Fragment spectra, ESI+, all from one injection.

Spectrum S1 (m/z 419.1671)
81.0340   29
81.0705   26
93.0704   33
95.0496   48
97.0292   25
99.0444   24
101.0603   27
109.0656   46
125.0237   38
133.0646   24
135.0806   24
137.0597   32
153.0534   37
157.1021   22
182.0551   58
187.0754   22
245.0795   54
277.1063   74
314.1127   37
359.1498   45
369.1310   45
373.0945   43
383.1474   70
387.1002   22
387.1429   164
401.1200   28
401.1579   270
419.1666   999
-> Likely formula C20H28O8 ([M+Na]+, ion C20H28NaO8+). (p = 0.88). tR 234 s.
Peak formulas, by exact mass: 81.0340 C5H5O+; 81.0705 C6H9+; 93.0704 C7H9+; 95.0496 C6H7O+; 97.0292 C5H5O2+; 99.0444 C5H7O2+; 101.0603 C5H9O2+; 109.0656 C7H9O+; 125.0237 C6H5O3+; 133.0646 C9H9O+; 135.0806 C9H11O+; 137.0597 C8H9O2+; 153.0534 C6H10NaO3+; 157.1021 C12H13+; 187.0754 C12H11O2+; 245.0795 C12H14NaO4+; 277.1063 C13H18NaO5+; 314.1127 C16H19NaO5+•; 359.1498 C20H23O6+ loss of H5NaO2; 387.1429 C19H24NaO7+ loss of CH4O; 401.1579 C20H26NaO7+ loss of H2O; 419.1666 precursor

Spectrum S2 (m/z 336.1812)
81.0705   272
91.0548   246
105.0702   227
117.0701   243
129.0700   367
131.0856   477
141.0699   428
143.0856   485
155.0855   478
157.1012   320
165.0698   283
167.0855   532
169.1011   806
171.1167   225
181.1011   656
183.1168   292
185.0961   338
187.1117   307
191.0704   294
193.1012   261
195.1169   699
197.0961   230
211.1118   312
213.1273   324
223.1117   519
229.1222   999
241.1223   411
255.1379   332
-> Likely calcium adduct ion: CaC14H32O6+. (p = 0.56). tR 232 s.

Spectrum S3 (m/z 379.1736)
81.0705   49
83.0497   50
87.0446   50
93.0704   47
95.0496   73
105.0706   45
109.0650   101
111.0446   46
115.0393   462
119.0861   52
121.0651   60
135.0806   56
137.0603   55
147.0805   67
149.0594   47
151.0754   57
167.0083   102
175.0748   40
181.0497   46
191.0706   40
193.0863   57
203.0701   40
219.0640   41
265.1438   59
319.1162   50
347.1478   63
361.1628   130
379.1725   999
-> Candidate ion formulas, none certain: C18H28NaO7+ (score 0.46, explains 94%). Neutral losses: H2O to 361.1628, CH4O to 347.1478. Fragments with one fitting formula: 135.0806 C9H11O+, 121.0651 C8H9O+, 119.0861 C9H11+, 115.0393 C5H7O3+, 111.0446 C6H7O2+, 109.0650 C7H9O+, 105.0706 C8H9+, 95.0496 C6H7O+, 93.0704 C7H9+, 87.0446 C4H7O2+, 83.0497 C5H7O+, 81.0705 C6H9+. tR 233 s.

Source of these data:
Sample origin: Stachytarpheta cayennensis
MS platform: Q Exactive
Preparation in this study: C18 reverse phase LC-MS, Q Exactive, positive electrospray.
Extract: methanol-water (4:1)
Material: plant
Method: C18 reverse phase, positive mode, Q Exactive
Latitude and longitude as deposited: 21.64 N, 158.07 W
Study: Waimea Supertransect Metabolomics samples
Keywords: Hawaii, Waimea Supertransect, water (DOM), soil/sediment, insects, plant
